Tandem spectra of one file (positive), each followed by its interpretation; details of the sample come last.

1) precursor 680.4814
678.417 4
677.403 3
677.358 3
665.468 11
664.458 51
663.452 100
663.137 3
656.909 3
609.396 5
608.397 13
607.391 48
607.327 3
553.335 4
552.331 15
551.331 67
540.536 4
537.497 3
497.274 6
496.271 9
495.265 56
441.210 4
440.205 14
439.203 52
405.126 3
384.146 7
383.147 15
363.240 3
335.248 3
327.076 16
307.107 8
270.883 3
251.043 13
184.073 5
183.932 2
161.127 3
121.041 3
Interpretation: Likely Tris(2,4-di-tert-butylphenyl)phosphate, CC(C)(C)c1ccc(OP(=O)(Oc2ccc(C(C)(C)C)cc2C(C)(C)C)Oc2ccc(C(C)(C)C)cc2C(C)(C)C)c(C(C)(C)C)c1 (C42H63O4P, [M+NH4]+). Likely class: Organic phosphoric acids and derivatives. Retention time: 709 s.
Fragment ions: 184.073 C5H15NO4P+; 307.107 C16H20O4P+; 327.076 C18H16O4P+; 439.203 C26H32O4P+; 495.265 C30H40O4P+; 607.391 C38H56O4P+; 663.452 C42H64O4P+; 664.458 C42H65O4P+•
Structure candidates for C42H63O4P [M+NH4]+, most likely first: 0.82 Tris(2,4-di-tert-butylphenyl)phosphate, CC(C)(C)c1ccc(OP(=O)(Oc2ccc(C(C)(C)C)cc2C(C)(C)C)Oc2ccc(C(C)(C)C)cc2C(C)(C)C)c(C(C)(C)C)c1; 0.18 none of these

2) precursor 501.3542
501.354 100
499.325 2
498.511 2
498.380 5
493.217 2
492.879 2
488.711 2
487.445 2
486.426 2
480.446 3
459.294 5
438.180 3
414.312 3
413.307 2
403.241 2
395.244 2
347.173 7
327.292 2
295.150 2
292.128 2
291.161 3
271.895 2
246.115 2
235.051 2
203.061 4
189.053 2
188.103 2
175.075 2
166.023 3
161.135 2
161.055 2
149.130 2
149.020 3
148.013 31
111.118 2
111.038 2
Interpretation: Ion C29H50NaO5+, likely [M+Na]+ of C29H50O5; structure open. This ion alone may not settle the call. Retention time: 710 s.
Fragment ions: 148.013 C6H5NaO3+•; 149.020 C6H6NaO3+; 175.075 C11H11O2+; 189.053 C11H9O3+; 295.150 C14H24NaO5+; 501.354 precursor

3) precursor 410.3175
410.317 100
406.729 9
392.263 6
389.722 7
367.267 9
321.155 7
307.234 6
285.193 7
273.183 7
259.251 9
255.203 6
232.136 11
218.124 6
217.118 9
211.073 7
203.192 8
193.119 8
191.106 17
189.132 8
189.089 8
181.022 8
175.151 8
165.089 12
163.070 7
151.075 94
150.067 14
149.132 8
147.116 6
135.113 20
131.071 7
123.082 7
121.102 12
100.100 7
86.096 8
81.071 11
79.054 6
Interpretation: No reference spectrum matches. Tentative formulas, best first: C24H45NO2P+ (score 0.16, explains 42%). Low-mass fragments fit 151.075 C9H11O2+, 149.132 C11H17+, 147.116 C11H15+, 86.096 C5H12N+, 79.054 C6H7+. Retention time: 710 s.

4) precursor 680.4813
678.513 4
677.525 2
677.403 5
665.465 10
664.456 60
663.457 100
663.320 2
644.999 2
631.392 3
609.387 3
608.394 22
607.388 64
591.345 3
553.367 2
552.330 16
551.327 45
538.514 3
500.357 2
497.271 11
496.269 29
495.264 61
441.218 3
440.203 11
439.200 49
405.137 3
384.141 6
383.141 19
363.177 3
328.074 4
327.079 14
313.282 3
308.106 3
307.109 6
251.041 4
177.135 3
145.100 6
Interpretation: Composition C42H67NO4P+; not identified further. Likely class: Organic phosphoric acids and derivatives. Retention time: 710 s.
Fragment ions: 145.100 C11H13+; 439.200 C26H32O4P+; 495.264 C30H40O4P+; 551.327 C34H48O4P+; 607.388 C38H56O4P+; 664.456 C42H65O4P+•

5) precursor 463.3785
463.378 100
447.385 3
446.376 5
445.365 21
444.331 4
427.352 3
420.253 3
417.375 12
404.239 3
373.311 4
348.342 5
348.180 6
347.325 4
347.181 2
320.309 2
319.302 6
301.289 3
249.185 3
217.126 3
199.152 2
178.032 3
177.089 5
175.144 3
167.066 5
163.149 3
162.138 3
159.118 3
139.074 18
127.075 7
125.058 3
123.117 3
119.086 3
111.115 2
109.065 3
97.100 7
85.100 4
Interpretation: Tentative composition C29H51O4+. Retention time: 711 s.

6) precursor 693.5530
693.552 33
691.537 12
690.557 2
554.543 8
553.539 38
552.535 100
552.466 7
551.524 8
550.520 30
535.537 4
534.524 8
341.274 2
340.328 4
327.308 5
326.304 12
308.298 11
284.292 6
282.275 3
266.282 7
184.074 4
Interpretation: Tentatively the lipid PE-Cer 35:0;O3 (C37H77N2O7P, [M+H]+). Retention time: 712 s.
Fragment ions: 266.282 C18H36N+; 326.304 C20H40NO2+; 534.524 C35H68NO2+; 552.535 C35H70NO3+; 693.552 precursor

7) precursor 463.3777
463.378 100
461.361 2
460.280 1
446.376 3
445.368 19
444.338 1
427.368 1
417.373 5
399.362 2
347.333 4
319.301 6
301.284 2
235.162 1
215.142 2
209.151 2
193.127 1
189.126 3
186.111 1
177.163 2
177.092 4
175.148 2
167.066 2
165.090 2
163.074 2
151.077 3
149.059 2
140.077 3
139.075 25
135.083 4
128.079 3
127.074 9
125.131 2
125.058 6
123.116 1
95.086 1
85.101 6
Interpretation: Tentative composition C29H51O4+. Retention time: 713 s.
Fragment ions: 85.101 C6H13+; 123.116 C9H15+; 139.075 C8H11O2+; 149.059 C9H9O2+; 163.074 C10H11O2+; 165.090 C10H13O2+; 175.148 C13H19+; 177.163 C13H21+; 189.126 C13H17O+; 215.142 C15H19O+; 399.362 C28H47O+; 445.368 C29H49O3+; 463.378 precursor
Structure candidates for C29H50O4 [M+H]+, most likely first: 0.14 Alpha-Tocospiro A, CC(=O)C1(O)C(C)=C(C)C(=O)C12CCC(C)(CCCC(C)CCCC(C)CCCC(C)C)O2; 0.08 CC1=C2CCC(C)(CCCC(C)CCCC(C)CCCC(C)C)OC23OC3(C)C(C)(O)C1=O; 0.06 CC(=O)C12OC(C)(CCCC(C)CCCC(C)CCCC(C)C)CCC1(O)C(=O)C(C)=C2C; 0.72 none of these

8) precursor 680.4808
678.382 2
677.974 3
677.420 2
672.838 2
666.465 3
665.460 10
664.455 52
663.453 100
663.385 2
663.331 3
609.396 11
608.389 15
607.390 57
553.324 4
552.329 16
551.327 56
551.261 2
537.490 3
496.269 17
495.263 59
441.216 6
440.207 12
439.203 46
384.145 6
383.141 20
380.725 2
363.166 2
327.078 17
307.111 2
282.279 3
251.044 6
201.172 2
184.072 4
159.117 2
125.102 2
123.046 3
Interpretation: Likely Tris(2,4-di-tert-butylphenyl)phosphate, CC(C)(C)c1ccc(OP(=O)(Oc2ccc(C(C)(C)C)cc2C(C)(C)C)Oc2ccc(C(C)(C)C)cc2C(C)(C)C)c(C(C)(C)C)c1 or a close isomer (C42H63O4P, [M+NH4]+). Likely class: Organic phosphoric acids and derivatives. Retention time: 713 s.
Fragment ions: 184.072 C5H15NO4P+; 383.141 C22H24O4P+; 439.203 C26H32O4P+; 441.216 C26H34O4P+; 495.263 C30H40O4P+; 551.327 C34H48O4P+; 607.390 C38H56O4P+; 663.453 C42H64O4P+
Structure candidates for C42H63O4P [M+NH4]+, most likely first: 0.36 Tris(2,4-di-tert-butylphenyl)phosphate, CC(C)(C)c1ccc(OP(=O)(Oc2ccc(C(C)(C)C)cc2C(C)(C)C)Oc2ccc(C(C)(C)C)cc2C(C)(C)C)c(C(C)(C)C)c1; 0.64 none of these

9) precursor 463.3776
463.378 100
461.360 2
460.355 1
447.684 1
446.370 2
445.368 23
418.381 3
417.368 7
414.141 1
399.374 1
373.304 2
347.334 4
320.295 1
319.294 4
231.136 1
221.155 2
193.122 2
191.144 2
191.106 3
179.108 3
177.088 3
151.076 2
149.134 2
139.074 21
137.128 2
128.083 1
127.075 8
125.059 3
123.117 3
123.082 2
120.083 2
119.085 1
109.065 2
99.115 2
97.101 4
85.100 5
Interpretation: Tentative composition C29H51O4+. A better scan would help confirm this. Retention time: 714 s.
Fragment ions: 85.100 C6H13+; 97.101 C7H13+; 109.065 C7H9O+; 119.085 C9H11+; 125.059 C7H9O2+; 127.075 C7H11O2+; 139.074 C8H11O2+; 191.106 C12H15O2+; 193.122 C12H17O2+; 231.136 C15H19O2+; 445.368 C29H49O3+; 463.378 precursor
Structure candidates for C29H50O4 [M+H]+, most likely first: 0.11 Alpha-Tocospiro A, CC(=O)C1(O)C(C)=C(C)C(=O)C12CCC(C)(CCCC(C)CCCC(C)CCCC(C)C)O2; 0.06 CC1=C2CCC(C)(CCCC(C)CCCC(C)CCCC(C)C)OC23OC3(C)C(C)(O)C1=O; 0.05 CC(=O)C12OC(C)(CCCC(C)CCCC(C)CCCC(C)C)CCC1(O)C(=O)C(C)=C2C; 0.78 none of these

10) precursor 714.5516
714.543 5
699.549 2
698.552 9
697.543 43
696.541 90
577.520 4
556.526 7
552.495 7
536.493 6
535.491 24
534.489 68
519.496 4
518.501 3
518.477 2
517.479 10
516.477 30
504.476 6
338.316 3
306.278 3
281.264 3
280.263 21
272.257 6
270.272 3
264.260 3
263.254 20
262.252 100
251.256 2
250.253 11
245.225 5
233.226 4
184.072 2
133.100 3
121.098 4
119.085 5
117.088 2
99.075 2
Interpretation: Tentatively the lipid HexCer 34:2;O3 (C40H75NO9, [M+H]+). Retention time: 715 s.
Fragment ions: 119.085 C9H11+; 245.225 C18H29+; 250.253 C17H32N+; 262.252 C18H32N+; 272.257 C16H34NO2+; 280.263 C18H34NO+; 504.476 C33H62NO2+; 516.477 C34H62NO2+; 552.495 C34H66NO4+; 556.526 C34H70NO4+; 696.541 C40H74NO8+; 714.543 precursor

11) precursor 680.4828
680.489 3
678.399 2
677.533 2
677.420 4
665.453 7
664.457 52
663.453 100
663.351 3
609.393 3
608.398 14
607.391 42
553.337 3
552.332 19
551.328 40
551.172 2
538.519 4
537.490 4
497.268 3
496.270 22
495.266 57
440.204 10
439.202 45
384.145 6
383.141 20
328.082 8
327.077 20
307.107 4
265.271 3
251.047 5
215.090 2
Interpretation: Likely Tris(2,4-di-tert-butylphenyl)phosphate, CC(C)(C)c1ccc(OP(=O)(Oc2ccc(C(C)(C)C)cc2C(C)(C)C)Oc2ccc(C(C)(C)C)cc2C(C)(C)C)c(C(C)(C)C)c1 (C42H63O4P, [M+NH4]+). Likely class: Organic phosphoric acids and derivatives. Retention time: 715 s.
Fragment ions: 327.077 C18H16O4P+; 439.202 C26H32O4P+; 551.328 C34H48O4P+; 607.391 C38H56O4P+; 608.398 C38H57O4P+•; 663.453 C42H64O4P+; 664.457 C42H65O4P+•
Structure candidates for C42H63O4P [M+NH4]+, most likely first: 0.83 Tris(2,4-di-tert-butylphenyl)phosphate, CC(C)(C)c1ccc(OP(=O)(Oc2ccc(C(C)(C)C)cc2C(C)(C)C)Oc2ccc(C(C)(C)C)cc2C(C)(C)C)c(C(C)(C)C)c1; 0.17 none of these

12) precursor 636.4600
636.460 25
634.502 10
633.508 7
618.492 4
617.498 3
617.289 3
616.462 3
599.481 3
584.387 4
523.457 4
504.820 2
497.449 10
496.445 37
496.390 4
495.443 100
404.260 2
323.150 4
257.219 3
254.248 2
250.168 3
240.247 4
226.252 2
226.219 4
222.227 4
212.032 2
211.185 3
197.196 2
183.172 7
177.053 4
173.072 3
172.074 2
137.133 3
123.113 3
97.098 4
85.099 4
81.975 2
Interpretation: Composition C33H67NO8P+; not identified further. A better scan would help confirm this. Retention time: 715 s.

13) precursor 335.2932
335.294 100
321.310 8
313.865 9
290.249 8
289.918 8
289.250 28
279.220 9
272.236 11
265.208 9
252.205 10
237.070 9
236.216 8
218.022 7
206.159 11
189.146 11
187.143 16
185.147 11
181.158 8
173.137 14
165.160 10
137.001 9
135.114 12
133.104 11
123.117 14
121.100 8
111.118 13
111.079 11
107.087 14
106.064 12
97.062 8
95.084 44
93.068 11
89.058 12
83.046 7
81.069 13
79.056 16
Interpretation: Tentative composition C22H39O2+. A better scan would help confirm this. Retention time: 715 s.

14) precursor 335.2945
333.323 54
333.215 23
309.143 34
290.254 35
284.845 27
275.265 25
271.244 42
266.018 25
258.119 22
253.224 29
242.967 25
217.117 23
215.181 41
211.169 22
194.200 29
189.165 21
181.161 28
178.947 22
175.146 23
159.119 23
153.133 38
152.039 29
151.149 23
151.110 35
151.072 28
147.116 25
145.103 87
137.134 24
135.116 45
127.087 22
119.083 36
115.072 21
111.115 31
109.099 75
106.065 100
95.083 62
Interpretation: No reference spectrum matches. No formula scored well. Low-mass fragments fit 147.116 C11H15+, 135.116 C10H15+, 106.065 C7H8N+. Retention time: 717 s.

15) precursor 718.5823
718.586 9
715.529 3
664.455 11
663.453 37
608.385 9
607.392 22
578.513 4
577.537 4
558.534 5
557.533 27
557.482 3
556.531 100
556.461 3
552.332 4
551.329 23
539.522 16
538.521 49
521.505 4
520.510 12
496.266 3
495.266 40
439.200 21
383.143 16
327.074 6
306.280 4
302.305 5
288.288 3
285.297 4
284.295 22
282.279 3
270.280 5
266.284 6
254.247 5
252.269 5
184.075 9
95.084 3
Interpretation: Tentative composition C40H80NO9+. A better scan would help confirm this. Retention time: 720 s.

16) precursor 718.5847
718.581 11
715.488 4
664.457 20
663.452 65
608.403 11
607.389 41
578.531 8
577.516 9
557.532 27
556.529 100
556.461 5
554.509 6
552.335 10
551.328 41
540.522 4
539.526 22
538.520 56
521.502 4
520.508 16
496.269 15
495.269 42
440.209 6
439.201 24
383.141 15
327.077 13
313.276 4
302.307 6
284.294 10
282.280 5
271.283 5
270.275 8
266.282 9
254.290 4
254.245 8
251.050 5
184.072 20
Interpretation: Likely the lipid HexCer 34:0;O3 (C40H79NO9, [M+H]+). Retention time: 721 s.

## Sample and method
Sample origin: Mus musculus
Mass spectrometer: Bruker impact HD (Q-TOF)
Preparation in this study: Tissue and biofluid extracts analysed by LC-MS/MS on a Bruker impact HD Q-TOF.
Sample: time: embryonic day 17.5
Project: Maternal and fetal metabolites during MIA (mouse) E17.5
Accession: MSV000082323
